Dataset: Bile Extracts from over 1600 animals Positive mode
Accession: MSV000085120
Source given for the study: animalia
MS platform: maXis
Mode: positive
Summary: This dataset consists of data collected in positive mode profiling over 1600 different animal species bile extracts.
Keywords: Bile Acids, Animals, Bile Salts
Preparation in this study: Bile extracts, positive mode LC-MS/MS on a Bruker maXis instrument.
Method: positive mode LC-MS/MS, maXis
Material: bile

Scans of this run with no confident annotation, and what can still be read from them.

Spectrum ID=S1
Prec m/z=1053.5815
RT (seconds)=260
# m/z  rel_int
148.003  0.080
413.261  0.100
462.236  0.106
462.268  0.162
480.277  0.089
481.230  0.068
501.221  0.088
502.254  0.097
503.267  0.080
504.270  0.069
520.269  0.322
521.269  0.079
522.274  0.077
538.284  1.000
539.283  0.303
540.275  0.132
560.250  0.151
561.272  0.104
Composition C52H90N2NaO14S2+; not identified further. A better scan would help confirm this. Some main peaks are unassigned, so the spectrum may be mixed.

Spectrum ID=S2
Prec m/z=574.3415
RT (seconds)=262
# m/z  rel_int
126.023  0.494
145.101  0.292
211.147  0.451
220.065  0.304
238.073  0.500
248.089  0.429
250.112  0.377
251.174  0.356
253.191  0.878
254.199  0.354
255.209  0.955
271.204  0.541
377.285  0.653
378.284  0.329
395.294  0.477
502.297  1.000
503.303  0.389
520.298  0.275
[M+H]+ of C29H51NO8S; probably CC(CCC(O)C(C)C(=O)NCCS(=O)(=O)O)C1CCC2C3C(O)CC4CC(O)CCC4(C)C3CC(O)C12C or a near isomer. Confidence 0.84.
Peaks:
126.023 C2H8NO3S+
145.101 C11H13+
211.147 C16H19+
220.065 C8H14NO4S+
238.073 C8H16NO5S+
250.112 C10H20NO4S+
253.191 C19H25+
255.209 C19H27+
271.204 C19H27O+
502.297 C29H44NO4S+ loss of H8O4
503.303 C26H47O7S+ loss of C3H5NO
520.298 C25H46NO8S+ loss of C4H6

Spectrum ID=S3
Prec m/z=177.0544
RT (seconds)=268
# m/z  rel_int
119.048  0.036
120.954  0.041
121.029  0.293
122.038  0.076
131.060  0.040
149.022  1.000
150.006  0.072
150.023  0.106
[M+H-H2O]+ of C10H10O4; best candidate, uncertain: Monoethyl phthalate, CCOC(=O)c1ccccc1C(=O)O. Likely class: Benzene and substituted derivatives. Confidence 0.59.
Peaks:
121.029 C7H5O2+ loss of C3H4O
149.022 C8H5O3+ loss of C2H4
Structure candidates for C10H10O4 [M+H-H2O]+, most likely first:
Monoethyl phthalate, CCOC(=O)c1ccccc1C(=O)O, p=59%
something else, p=41%

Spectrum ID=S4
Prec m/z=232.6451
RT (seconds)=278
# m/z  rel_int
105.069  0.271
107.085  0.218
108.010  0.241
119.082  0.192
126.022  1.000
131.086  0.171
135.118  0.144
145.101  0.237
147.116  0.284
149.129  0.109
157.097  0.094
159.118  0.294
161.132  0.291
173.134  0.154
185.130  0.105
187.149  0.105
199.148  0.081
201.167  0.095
Not annotated.

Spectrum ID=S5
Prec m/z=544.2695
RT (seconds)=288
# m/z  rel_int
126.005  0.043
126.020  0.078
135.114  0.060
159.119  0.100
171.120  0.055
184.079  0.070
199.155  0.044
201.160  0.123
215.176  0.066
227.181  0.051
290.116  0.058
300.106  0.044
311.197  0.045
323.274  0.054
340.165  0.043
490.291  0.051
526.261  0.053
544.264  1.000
Ranked ion formulas (unconfirmed): C28H43NNaO6S+ (score 0.43, explains 91%). Losses from the precursor: H2O to 526.261.

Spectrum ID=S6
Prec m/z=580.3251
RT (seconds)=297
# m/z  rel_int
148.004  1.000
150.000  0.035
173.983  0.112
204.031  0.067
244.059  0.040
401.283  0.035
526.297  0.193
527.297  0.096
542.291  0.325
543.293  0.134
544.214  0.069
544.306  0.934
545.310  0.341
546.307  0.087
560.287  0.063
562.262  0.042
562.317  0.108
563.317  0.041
Likely formula C29H51NO7S ([M+Na]+, ion C29H51NNaO7S+). A better scan would help confirm this. Confidence 0.70.
Peaks:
562.317 C29H49NNaO6S+ loss of H2O

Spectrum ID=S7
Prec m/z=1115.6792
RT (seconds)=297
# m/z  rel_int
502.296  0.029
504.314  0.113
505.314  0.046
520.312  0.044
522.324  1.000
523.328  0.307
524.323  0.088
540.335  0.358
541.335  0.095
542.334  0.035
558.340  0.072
Composition C58H103N2O14S2+; not identified further. Some main peaks are unassigned, so the spectrum may be mixed.

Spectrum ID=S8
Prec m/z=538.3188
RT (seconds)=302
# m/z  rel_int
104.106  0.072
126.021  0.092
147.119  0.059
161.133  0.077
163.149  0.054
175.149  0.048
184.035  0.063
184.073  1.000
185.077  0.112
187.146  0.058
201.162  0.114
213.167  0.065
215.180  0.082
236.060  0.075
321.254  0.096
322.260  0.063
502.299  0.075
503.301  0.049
Fragments with one fitting formula: 163.149 C12H19+, 104.106 C5H14NO+.
